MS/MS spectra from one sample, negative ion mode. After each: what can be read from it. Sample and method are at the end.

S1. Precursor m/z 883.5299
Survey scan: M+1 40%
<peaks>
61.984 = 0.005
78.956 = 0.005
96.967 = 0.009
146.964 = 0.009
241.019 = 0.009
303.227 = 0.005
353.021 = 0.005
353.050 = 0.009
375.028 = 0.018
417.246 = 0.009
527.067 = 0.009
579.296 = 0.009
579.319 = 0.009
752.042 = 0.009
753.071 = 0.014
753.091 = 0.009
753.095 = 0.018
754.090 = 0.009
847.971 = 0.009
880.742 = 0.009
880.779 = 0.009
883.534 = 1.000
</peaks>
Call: Ion formula probably C47H80O13P-. RT 1.4 min.

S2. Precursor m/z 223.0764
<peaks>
42.000 = 0.022
59.013 = 1.000 = C2H3O2-
73.028 = 0.022
74.991 = 0.034
76.970 = 0.022
78.923 = 0.034
80.917 = 0.034
117.031 = 0.022
139.079 = 0.034
</peaks>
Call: Ion formula probably C15H11O2-. The spectrum may be mixed. RT 1.2 min.

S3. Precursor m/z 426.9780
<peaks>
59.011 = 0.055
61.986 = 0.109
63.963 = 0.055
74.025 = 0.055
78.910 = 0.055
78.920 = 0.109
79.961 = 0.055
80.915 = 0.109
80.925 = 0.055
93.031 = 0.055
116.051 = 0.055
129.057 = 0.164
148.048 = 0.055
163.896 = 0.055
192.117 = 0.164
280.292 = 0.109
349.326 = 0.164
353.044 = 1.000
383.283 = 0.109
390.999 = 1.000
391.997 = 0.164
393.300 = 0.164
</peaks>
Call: Losses from the precursor: HCl to 390.999. Fragments with one fitting formula: 116.051 C8H6N-, 74.025 C2H4NO2-. Formula: undetermined. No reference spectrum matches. The spectrum may be mixed. RT 1.2 min.

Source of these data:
Organism: Homo sapiens
Mass spectrometer: ABI Sciex 6600 TripleTOF
Material: Cultured cells
Genotype: circLARP2 knockout
Strain: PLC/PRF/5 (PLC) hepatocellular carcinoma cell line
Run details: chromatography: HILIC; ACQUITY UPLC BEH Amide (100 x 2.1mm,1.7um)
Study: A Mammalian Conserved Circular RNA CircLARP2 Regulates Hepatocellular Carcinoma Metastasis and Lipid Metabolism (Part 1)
